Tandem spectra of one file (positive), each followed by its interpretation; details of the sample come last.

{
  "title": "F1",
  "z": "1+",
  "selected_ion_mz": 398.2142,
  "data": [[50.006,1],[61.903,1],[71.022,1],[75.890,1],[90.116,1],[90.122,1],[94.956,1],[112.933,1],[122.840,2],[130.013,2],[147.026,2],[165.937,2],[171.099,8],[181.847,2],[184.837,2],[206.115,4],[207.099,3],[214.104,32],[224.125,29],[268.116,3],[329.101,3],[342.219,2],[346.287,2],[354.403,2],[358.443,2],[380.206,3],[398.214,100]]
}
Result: Likely formula C18H33NO7 ([M+Na]+, ion C18H33NNaO7+). RT = 523 s.
Fragment ions: 130.013 C4H4NO4+; 147.026 C3H8NaO5+; 171.099 C7H16NaO3+; 206.115 C10H17NNaO2+; 207.099 C10H16NaO3+; 214.104 C8H17NNaO4+; 224.125 C10H19NNaO3+; 398.214 precursor

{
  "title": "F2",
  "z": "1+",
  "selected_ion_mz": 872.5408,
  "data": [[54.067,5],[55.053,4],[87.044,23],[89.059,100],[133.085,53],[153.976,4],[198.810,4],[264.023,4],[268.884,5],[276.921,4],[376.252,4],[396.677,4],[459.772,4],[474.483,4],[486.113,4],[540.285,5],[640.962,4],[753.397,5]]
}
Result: Fragments with one fitting formula: 133.085 C6H13O3+, 89.059 C4H9O2+, 87.044 C4H7O2+. Often a marker: 133.085 (polyethylene glycol unit), 89.059 (polyethylene glycol unit); isomers are possible. RT = 524 s

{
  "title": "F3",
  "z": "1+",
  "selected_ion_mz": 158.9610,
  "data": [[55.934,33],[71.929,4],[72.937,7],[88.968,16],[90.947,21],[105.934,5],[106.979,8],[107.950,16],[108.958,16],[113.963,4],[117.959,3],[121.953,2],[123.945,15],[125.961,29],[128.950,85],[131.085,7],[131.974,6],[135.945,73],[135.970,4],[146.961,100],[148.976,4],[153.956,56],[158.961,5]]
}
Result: Likely inorganic or metal-containing ion. RT = 533 s

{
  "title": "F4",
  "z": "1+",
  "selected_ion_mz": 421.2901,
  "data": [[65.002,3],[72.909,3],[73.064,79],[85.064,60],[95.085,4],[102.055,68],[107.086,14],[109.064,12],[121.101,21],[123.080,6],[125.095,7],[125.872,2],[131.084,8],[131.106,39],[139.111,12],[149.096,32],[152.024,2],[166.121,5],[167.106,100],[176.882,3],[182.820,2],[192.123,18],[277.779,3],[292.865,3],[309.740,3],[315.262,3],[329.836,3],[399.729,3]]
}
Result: Candidate ion formulas, none certain: C20H41N2O7+, score 0.54. If C20H41N2O7+: fragment formulas: 192.123 C8H18NO4+, 167.106 C10H15O2+, 166.121 C10H16NO+, 149.096 C10H13O+, 139.111 C9H15O+, 131.106 C7H15O2+, 131.084 C10H11+, 125.095 C8H13O+, 123.080 C8H11O+, 121.101 C9H13+, 109.064 C7H9O+, 107.086 C8H11+, 102.055 C4H8NO2+, 95.085 C7H11+, 85.064 C5H9O+, 73.064 C4H9O+. RT = 535 s

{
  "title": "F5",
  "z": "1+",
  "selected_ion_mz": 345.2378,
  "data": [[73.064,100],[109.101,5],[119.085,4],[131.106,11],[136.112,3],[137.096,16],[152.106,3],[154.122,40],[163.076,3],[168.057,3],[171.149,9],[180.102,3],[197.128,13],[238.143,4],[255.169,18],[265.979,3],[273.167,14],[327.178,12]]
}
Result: Fragments with one fitting formula: 171.149 C9H19N2O+, 154.122 C9H16NO+, 137.096 C9H13O+, 131.106 C7H15O2+, 109.101 C8H13+, 73.064 C4H9O+. Candidate ion formulas, none certain: C17H33N2O5+, score 0.46. RT = 536 s

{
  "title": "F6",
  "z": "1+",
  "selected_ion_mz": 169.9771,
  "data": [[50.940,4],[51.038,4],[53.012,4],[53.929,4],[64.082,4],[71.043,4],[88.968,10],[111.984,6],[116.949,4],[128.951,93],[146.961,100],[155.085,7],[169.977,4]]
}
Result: Likely inorganic or metal-containing ion. RT = 545 s

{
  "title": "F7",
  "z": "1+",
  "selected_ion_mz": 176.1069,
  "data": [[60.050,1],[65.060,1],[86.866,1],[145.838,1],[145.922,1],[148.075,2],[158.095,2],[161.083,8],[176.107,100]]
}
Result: Likely formula C11H13NO ([M+H]+, ion C11H14NO+). RT = 553 s.
Fragment ions: 148.075 C9H10NO+; 161.083 C10H11NO+•; 176.107 precursor

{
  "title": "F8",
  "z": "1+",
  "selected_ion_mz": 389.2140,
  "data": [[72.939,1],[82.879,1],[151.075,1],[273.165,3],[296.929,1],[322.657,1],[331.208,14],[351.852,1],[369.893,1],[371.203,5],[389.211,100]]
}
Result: Precursor loses H2O to 371.203. Candidate ion formulas, none certain: C23H33O3S+, score 0.37. RT = 557 s

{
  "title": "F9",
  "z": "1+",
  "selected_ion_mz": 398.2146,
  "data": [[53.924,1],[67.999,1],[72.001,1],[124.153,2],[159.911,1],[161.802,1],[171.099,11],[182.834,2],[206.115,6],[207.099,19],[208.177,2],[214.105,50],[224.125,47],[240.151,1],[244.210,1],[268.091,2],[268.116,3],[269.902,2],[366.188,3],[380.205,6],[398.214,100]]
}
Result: Likely formula C18H33NO7 ([M+Na]+, ion C18H33NNaO7+). RT = 567 s.
Fragment ions: 171.099 C7H16NaO3+; 206.115 C10H17NNaO2+; 207.099 C10H16NaO3+; 214.105 C8H17NNaO4+; 224.125 C10H19NNaO3+; 366.188 C17H29NNaO6+; 398.214 precursor

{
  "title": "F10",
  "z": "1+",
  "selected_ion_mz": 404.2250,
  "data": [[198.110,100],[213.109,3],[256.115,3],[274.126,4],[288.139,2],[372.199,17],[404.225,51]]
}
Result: Precursor loses CH4O to 372.199. Candidate ion formulas, none certain: C17H35NNaO8+, score 0.63. The first would be C17H35NO8 as [M+Na]+. If C17H35NNaO8+: fragments: 372.199 C16H31NNaO7+, 274.126 C10H21NNaO6+, 198.110 C8H17NNaO3+. RT = 568 s

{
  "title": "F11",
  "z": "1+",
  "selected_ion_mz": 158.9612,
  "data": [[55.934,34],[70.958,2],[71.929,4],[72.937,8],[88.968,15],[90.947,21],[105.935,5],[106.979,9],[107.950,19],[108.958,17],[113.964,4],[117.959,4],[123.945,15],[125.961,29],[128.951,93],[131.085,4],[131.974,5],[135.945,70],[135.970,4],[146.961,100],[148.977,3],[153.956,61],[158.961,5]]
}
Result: Likely inorganic or metal-containing ion. RT = 572 s

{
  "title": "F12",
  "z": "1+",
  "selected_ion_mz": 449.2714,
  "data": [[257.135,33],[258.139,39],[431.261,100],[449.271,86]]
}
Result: Likely formula C20H42O9 ([M+Na]+, ion C20H42NaO9+). Class: Organooxygen compounds. Another ion of the same compound would help confirm this. RT = 576 s.
Fragment ions: 257.135 C11H22NaO5+; 431.261 C20H40NaO8+; 449.271 precursor

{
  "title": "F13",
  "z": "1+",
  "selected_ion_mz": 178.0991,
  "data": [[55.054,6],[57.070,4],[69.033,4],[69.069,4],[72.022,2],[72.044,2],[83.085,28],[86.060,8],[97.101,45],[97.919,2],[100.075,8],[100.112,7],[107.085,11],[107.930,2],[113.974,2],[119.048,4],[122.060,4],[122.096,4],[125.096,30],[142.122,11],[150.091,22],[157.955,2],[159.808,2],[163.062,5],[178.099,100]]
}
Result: Tentatively 8-chlorooctanamide, NC(=O)CCCCCCCCl (C8H16ClNO, [M+H]+). RT = 591 s.
Possible structures for C8H16ClNO [M+H]+ (probability): 8-chlorooctanamide, NC(=O)CCCCCCCCl, p=60%; none of these, p=40%
Fragment ions: 55.054 C4H7+; 57.070 C4H9+; 69.033 C4H5O+; 69.069 C5H9+; 72.044 C3H6NO+; 83.085 C6H11+; 86.060 C4H8NO+; 97.101 C7H13+; 100.075 C5H10NO+; 100.112 C6H14N+; 142.122 C8H16NO+; 178.099 precursor

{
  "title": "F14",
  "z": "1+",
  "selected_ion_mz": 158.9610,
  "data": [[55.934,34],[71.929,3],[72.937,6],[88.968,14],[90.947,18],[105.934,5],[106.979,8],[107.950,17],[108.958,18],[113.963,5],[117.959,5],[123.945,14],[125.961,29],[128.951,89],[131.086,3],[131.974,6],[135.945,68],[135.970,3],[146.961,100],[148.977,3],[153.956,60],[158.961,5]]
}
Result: Likely inorganic or metal-containing ion. RT = 594 s

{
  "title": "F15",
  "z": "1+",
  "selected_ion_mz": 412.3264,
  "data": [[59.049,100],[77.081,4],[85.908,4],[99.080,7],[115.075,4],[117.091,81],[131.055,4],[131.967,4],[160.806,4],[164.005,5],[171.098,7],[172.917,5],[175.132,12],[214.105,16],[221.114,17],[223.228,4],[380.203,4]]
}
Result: Likely formula C20H42O7 ([M+NH4]+, ion C20H46NO7+). This scan alone may not settle the call. RT = 603 s.
Possible structures for C20H42O7 [M+NH4]+ (probability): CCOC(C)COC(C)COC(C)COC(C)COC(C)COC(C)CO, p=25%; CCOCC(C)OCC(C)OCC(C)OCC(C)OCC(C)OCC(C)O, p=25%; none of these, p=50%
Fragment ions: 59.049 C3H7O+; 99.080 C6H11O+; 115.075 C6H11O2+; 117.091 C6H13O2+; 175.132 C9H19O3+

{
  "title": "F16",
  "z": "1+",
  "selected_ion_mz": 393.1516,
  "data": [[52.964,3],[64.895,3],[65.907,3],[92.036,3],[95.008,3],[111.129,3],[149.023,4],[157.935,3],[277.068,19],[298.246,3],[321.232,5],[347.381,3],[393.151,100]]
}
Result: Ion formula probably C18H26NaO8+. RT = 614 s

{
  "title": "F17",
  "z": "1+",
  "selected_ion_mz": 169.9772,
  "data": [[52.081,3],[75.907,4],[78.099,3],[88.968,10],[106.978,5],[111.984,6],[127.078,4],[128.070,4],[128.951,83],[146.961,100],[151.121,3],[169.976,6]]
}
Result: Likely inorganic or metal-containing ion. RT = 631 s

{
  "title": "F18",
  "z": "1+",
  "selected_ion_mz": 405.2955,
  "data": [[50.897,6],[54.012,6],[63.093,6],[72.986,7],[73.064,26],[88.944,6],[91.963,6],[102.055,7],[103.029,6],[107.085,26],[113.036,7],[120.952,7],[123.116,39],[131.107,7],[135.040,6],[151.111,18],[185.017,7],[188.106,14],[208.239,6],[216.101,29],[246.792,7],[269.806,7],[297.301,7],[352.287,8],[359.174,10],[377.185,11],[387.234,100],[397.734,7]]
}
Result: Fragments with one fitting formula: 151.111 C10H15O+, 131.107 C7H15O2+, 123.116 C9H15+, 107.085 C8H11+, 102.055 C4H8NO2+, 73.064 C4H9O+. RT = 635 s

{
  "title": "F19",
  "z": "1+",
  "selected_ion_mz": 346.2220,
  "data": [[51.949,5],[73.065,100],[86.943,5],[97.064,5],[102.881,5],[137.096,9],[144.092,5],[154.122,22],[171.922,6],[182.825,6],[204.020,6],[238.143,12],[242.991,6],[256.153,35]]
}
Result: Candidate ion formulas, none certain: C17H32NO6+, score 0.77. If C17H32NO6+: assigned ions: 256.153 C13H22NO4+, 154.122 C9H16NO+, 137.096 C9H13O+, 97.064 C6H9O+, 73.065 C4H9O+. RT = 636 s

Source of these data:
Instrument: Q Exactive
Run type: blank
Project: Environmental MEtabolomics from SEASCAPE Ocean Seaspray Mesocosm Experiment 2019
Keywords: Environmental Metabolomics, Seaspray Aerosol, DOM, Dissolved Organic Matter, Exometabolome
